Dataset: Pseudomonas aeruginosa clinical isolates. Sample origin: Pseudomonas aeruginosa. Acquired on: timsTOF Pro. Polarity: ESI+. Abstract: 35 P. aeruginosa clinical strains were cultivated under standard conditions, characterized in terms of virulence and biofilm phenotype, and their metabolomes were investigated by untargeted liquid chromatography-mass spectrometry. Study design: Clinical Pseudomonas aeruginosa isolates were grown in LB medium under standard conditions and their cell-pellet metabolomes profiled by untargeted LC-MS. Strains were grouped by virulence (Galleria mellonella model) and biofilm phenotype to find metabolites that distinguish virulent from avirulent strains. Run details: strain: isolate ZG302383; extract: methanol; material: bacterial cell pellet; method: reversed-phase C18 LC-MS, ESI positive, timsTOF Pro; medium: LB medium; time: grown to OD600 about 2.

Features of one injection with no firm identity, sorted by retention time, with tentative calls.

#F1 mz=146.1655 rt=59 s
58.064	9	C3H8N+ (loss of C4H12N2)
72.080	100	C4H10N+ (*CCCCN)
73.085	2
75.091	3
84.081	13
112.112	28
113.116	3
129.138	12	C7H17N2+ (loss of NH3)
146.165	4	C7H20N3+ (precursor)
Interpretation: [M+H]+ of C7H19N3, probably spermidine, NCCCCNCCCN. This scan alone may not settle the call. (p = 0.81).
Possible structures for C7H19N3 [M+H]+ (probability): spermidine, NCCCCNCCCN (81%); other (19%)

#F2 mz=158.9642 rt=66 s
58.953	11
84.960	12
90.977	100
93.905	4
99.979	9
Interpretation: Reads as inorganic or metal-containing ion. (p = 0.65)

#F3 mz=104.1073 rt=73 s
45.033	5	C2H5O+ (loss of C3H9N)
45.057	2
58.065	21	C3H8N+ dimethyliminium
59.073	3
60.080	56	C3H10N+ protonated trimethylamine
69.034	2
87.044	2
104.107	100	C5H14NO+ (precursor)
Interpretation: [M]+ of C5H14NO, probably Choline, C[N+](C)(C)CCO. This scan alone may not settle the call. (p = 0.87).
Possible structures for C5H14NO [M]+ (probability): Choline, C[N+](C)(C)CCO (87%); other (13%)

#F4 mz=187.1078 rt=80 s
55.054	2
56.049	2
60.056	2
68.050	2
70.064	100	C4H8N+ (loss of C4H7NO3)
71.068	6
72.079	9
73.084	2
84.043	10
84.081	14	C5H10N+ (loss of C3H5NO3)
85.084	2
105.043	2
128.070	3
129.102	6	C6H13N2O+ (loss of C2H2O2)
130.085	6
Interpretation: Likely formula C8H14N2O3 ([M+H]+, ion C8H15N2O3+). This scan alone may not settle the call. (p = 0.85).
Possible structures for C8H14N2O3 [M+H]+ (probability): H-pro-ala-oh, CC(NC(=O)C1CCCN1)C(=O)O (14%); other (86%)

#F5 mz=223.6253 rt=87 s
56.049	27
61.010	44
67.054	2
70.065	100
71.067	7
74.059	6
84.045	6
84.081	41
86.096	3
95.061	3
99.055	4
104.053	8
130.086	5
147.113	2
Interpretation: Not annotated.

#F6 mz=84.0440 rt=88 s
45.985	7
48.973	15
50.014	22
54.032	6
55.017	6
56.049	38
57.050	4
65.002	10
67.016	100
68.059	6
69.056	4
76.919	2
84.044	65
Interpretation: Ion formula probably C4H6NO+. May be an in-source fragment.

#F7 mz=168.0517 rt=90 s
55.029	6	C2H3N2+ (loss of C3H3N3O2)
60.043	9
68.024	11
69.009	10	C2HN2O+ (loss of C3H5N3O)
70.065	7
72.080	10
82.040	5	C3H4N3+ (loss of C2H2N2O2)
84.079	7
85.060	9
98.035	22	C3H4N3O+ (loss of C2H2N2O)
112.062	20
113.046	11
123.032	28
125.047	5	C4H5N4O+ (loss of HNCO)
140.057	100
141.041	14	C4H5N4O2+ (loss of HCN)
150.041	9	C5H4N5O+ (loss of H2O)
168.052	80	C5H6N5O2+ (precursor)
Interpretation: [M+H]+ of C5H5N5O2; best candidate, uncertain: 8-Hydroxy-guanine, Nc1nc(=O)c2[nH]c(=O)[nH]c2[nH]1. Class: Imidazopyrimidines. (p = 0.58).
Possible structures for C5H5N5O2 [M+H]+ (probability): 8-Hydroxy-guanine, Nc1nc(=O)c2[nH]c(=O)[nH]c2[nH]1 (58%); 6-formamido-1,2,4-triazine-5-carboxamide, NC(=O)c1ncnnc1NC=O (3%); 6-amino-2,5-dihydro-1H-pyrazolo[3,4-d]pyrimidine-3,4-dione, Nc1nc2[nH][nH]c(=O)c2c(=O)[nH]1 (3%); other (36%)

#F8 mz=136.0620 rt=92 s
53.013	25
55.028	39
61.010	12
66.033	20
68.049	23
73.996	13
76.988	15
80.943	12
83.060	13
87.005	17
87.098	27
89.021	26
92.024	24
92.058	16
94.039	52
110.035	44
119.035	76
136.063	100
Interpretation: The ion is C5H6N5+.

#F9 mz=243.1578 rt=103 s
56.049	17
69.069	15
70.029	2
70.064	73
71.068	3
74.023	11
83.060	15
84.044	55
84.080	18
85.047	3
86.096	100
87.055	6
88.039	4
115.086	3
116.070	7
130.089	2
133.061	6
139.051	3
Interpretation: Low-mass fragments fit 86.096 C5H12N+, 84.080 C5H10N+, 83.060 C4H7N2+.

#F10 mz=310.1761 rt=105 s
56.049	6	C3H6N+
77.038	13	C6H5+
84.080	99	C5H10N+
85.085	5
91.054	85	C7H7+
95.049	23	C6H7O+
103.053	6
105.045	8	C6H5N2+
107.049	10	C7H7O+
119.049	29	C8H7O+ (loss of C7H17N3O3)
123.044	21	C7H7O2+ (loss of C8H17N3O2)
129.103	9	C6H13N2O+ (loss of C9H11NO3)
136.076	100	C8H10NO+ (loss of C7H14N2O3)
147.044	9	C9H7O2+ (loss of C6H17N3O2)
147.078	4
165.055	81	C9H9O3+ (loss of C6H15N3O)
182.081	84	C9H12NO3+ (loss of C6H12N2O)
183.085	5
Interpretation: Tentatively H-Lys-Tyr-OH, NCCCCC(N)C(=O)NC(Cc1ccc(O)cc1)C(=O)O or a related isomer (C15H23N3O4, [M+H]+). (p = 0.52).
Possible structures for C15H23N3O4 [M+H]+ (probability): H-Lys-Tyr-OH, NCCCCC(N)C(=O)NC(Cc1ccc(O)cc1)C(=O)O (35%); tyrosyllysine, NCCCCC(NC(=O)C(N)Cc1ccc(O)cc1)C(=O)O (5%); other (60%)

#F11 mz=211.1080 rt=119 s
69.069	5	C5H9+ (loss of C5H6N2O3)
70.063	2
79.021	2
86.096	100	C5H12N+ (loss of C5H3NO3)
87.101	5
110.067	2
114.090	3
132.102	45
133.106	11
141.101	2
184.110	9
191.077	2
Interpretation: Ion formula probably C10H15N2O3+. (p = 0.63)

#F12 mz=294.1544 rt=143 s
70.064	22	C4H8N+
84.044	23	C4H6NO+
86.097	37	C5H12N+
88.041	45
100.076	16	C5H10NO+ (loss of C7H14O6)
127.040	24	C6H7O3+ (loss of C6H17NO4)
132.101	25
133.106	15
143.058	14
144.063	18
144.102	21	C7H14NO2+ (loss of C5H10O5)
161.070	24
212.126	21
230.139	100	C11H20NO4+ (loss of CH2O2 + H2O)
231.141	36
248.149	16	C11H22NO5+ (loss of CH2O2)
258.133	54	C12H20NO5+ (loss of 2 H2O)
276.143	49
Interpretation: Likely formula C12H23NO7 ([M+H]+, ion C12H24NO7+). (p = 0.74)

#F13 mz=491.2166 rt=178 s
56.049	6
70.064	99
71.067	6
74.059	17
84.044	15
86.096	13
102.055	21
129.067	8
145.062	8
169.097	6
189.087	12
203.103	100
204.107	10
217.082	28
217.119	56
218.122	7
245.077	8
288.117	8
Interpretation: Likely formula C19H31N5O10 ([M+H]+, ion C19H32N5O10+). Class: Polypeptides. The selected precursor is its M+1 isotope peak. (p = 0.90)

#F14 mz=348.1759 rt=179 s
56.048	4
57.056	5
72.080	27	C4H10N+
74.059	5
84.044	16	C4H6NO+
86.096	100	C5H12N+
102.058	6
106.051	5	C3H8NO3+
120.067	7
127.087	12	C6H11N2O+
130.049	6
175.090	13
189.122	6
201.124	10	C9H17N2O3+ (loss of C5H9NO4)
215.140	10	C10H19N2O3+ (loss of C4H7NO4)
216.142	5
217.082	14	C8H13N2O5+ (loss of C6H13NO2)
235.092	8	C8H15N2O6+ (loss of C6H11NO)
Interpretation: Likely formula C14H25N3O7 ([M+H]+, ion C14H26N3O7+). (p = 0.82).
Possible structures for C14H25N3O7 [M+H]+ (probability): Leu-Glu-Ser, CC(C)CC(N)C(=O)NC(CCC(=O)O)C(=O)NC(CO)C(=O)O (14%); Leu-Ser-Glu, CC(C)CC(N)C(=O)NC(CO)C(=O)NC(CCC(=O)O)C(=O)O (11%); Ile-Glu-Ser, CCC(C)C(N)C(=O)NC(CCC(=O)O)C(=O)NC(CO)C(=O)O (9%); Leu-Asp-Thr, CC(C)CC(N)C(=O)NC(CC(=O)O)C(=O)NC(C(=O)O)C(C)O (8%); Ile-Asp-Thr, CCC(C)C(N)C(=O)NC(CC(=O)O)C(=O)NC(C(=O)O)C(C)O (7%); other (51%)

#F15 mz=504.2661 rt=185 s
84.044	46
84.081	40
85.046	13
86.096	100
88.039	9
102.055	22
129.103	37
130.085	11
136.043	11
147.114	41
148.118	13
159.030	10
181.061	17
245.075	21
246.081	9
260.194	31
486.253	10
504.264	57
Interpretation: Low-mass fragments fit 129.103 C6H13N2O+, 102.055 C4H8NO2+, 88.039 C3H6NO2+, 84.081 C5H10N+, 84.044 C4H6NO+.
